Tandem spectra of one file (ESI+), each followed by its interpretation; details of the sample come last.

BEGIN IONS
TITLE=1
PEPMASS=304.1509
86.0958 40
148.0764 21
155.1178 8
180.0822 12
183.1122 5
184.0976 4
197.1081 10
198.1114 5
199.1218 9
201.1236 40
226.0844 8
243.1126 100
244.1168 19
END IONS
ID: Best ion formula, uncertain: C12H22N3O6+. A better scan would help confirm this. RT 36 s.

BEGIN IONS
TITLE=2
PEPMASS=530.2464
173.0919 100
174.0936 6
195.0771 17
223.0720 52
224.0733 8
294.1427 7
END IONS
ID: Best ion formula, uncertain: C22H36N5O10+. Another ion of the same compound would help confirm this. Confidence 0.65. RT 40 s.
Fragment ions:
- m/z 173.0919 C7H13N2O3+
- m/z 195.0771 C9H11N2O3+
- m/z 223.0720 C10H11N2O4+

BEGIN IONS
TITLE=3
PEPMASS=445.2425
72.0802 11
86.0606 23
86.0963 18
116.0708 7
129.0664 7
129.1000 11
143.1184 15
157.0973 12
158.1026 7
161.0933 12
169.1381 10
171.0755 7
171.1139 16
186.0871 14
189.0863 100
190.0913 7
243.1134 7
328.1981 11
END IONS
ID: Low-mass fragments fit 157.0973 C7H13N2O2+, 143.1184 C7H15N2O+, 129.0664 C5H9N2O2+, 116.0708 C5H10NO2+, 86.0963 C5H12N+, 86.0606 C4H8NO+. RT 56 s.

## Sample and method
Species: Acinonyx jubatus
Mass spectrometer: maXis
Study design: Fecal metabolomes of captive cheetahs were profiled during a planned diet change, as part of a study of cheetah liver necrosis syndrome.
Sample metadata: material: feces; method: C18 UHPLC, maXis Q-TOF, positive mode; treatment: diet transition phase 2; extract: 50% methanol
Title: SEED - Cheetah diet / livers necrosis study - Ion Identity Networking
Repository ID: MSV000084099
